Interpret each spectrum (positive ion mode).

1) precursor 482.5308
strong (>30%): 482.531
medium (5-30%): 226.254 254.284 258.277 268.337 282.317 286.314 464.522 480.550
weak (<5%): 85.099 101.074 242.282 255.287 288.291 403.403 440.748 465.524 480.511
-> Best ion formula, uncertain: C32H68NO+. This scan alone may not settle the call. Observed at 12.7 min.

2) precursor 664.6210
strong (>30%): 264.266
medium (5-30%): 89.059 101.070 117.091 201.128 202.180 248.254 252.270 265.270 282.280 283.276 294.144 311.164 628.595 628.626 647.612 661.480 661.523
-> Best ion formula, uncertain: C42H82NO4+. This scan alone may not settle the call. Observed at 13.0 min.

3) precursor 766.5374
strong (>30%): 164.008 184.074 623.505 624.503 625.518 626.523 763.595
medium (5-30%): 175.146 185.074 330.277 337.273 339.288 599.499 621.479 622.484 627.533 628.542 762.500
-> Best ion formula, uncertain: C43H77NO8P+. Observed at 13.0 min.

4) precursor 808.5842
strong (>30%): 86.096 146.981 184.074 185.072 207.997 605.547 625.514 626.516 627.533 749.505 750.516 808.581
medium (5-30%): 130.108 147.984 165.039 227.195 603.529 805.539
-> By mass alone: 86.096 C5H12N+. No confident formula. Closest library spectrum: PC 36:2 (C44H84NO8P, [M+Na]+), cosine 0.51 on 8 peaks; too weak to name it. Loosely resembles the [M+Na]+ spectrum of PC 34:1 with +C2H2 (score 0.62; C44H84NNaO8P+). Observed at 13.1 min.

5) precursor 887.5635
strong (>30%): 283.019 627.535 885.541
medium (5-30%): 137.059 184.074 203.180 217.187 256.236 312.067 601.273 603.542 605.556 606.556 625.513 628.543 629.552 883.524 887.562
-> Probably PI 36:1, C45H85O13P, as [M+Na]+. Estimated probability 0.74. Observed at 13.2 min.
Assigned peaks: 887.562: C45H85NaO13P+ precursor; 601.273: C27H47NaO11P+; 283.019: C6H13NaO9P+; 203.180: C15H23+; 137.059: C8H9O2+

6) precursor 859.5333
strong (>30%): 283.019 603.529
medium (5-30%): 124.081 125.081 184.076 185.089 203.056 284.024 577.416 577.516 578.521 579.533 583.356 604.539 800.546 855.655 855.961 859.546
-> Tentatively the lipid PI 34:1 (C43H81O13P, [M+Na]+). Estimated probability 0.57. Observed at 13.2 min.
Assigned peaks: 583.356: C26H57NaO10P+; 577.516: C35H70NaO4+; 283.019: C6H13NaO9P+; 203.056: C8H11O6+

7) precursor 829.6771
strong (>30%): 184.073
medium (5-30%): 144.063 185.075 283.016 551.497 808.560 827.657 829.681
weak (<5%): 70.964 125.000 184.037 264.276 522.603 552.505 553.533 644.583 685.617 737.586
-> Best ion formula, uncertain: C47H94N2O7P+. Observed at 13.2 min.

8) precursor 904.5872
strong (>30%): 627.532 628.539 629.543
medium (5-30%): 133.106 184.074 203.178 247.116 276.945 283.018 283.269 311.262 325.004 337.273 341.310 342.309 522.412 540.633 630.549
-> Best ion formula, uncertain: C47H87NO13P+. Another ion of the same compound would help confirm this. Observed at 13.2 min.

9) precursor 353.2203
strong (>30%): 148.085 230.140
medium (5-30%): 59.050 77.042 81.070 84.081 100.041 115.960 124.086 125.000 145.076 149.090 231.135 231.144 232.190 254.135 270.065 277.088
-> By mass alone: 145.076 C9H9N2+, 124.086 C6H10N3+, 84.081 C5H10N+, 81.070 C6H9+. No confident formula. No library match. Observed at 13.3 min.

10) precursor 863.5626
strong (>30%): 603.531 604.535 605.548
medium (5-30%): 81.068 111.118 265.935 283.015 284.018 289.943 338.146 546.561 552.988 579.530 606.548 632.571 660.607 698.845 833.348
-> Best ion formula, uncertain: C45H84O13P+. Observed at 13.3 min.

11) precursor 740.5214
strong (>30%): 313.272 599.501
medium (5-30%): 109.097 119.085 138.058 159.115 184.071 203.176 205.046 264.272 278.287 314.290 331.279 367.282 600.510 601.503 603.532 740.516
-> Ion formula C41H75NO8P+; adduct and structure open. Observed at 13.3 min.

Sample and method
Species named by the depositors: Homo sapiens
Acquired on: maXis
Food sample: FF6
Material: fermented food
Title: CF Sputum vs. Food
